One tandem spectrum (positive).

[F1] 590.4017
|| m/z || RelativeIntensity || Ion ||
|| 45.0337 || 0.09 || C2H5O+ ||
|| 57.0696 || 0.06 || C4H9+ ||
|| 69.0699 || 0.10 || C5H9+ ||
|| 71.0857 || 0.09 || C5H11+ ||
|| 85.1012 || 0.17 || C6H13+ ||
|| 87.0463 || 0.14 ||  ||
|| 89.0600 || 1.00 ||  ||
|| 121.0654 || 0.33 || C8H9O+ ||
|| 131.0687 || 0.07 ||  ||
|| 133.0864 || 0.67 ||  ||
|| 165.0914 || 0.11 || C10H13O2+ ||
|| 177.1118 || 0.36 ||  ||
|| 221.1369 || 0.06 ||  ||
|| 247.2060 || 0.11 || C17H27O+ ||
|| 265.1604 || 0.07 ||  ||
|| 291.2344 || 0.16 ||  ||
|| 352.7527 || 0.10 ||  ||
|| 519.3177 || 0.06 ||  ||
Best ion formula, uncertain: C34H56NO7+. The call may need more than this one scan. (p = 0.60). tR 10.0 min.

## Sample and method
Organism or sample type: Streptomyces sp. BRA-346
Instrument: ESI-qQTOF Impact II
Extract: ethyl acetate crude extract
Method: positive mode UPLC-MS/MS
Medium: TSB
Study: Streptomyces sp. BRA-346 CultureMediaVariation
Tags: Marine Bacteria, Epoxyketone peptides, Proteasome inhibitors, Lipopeptides, Metabolomics, NP3_MS_Workflow
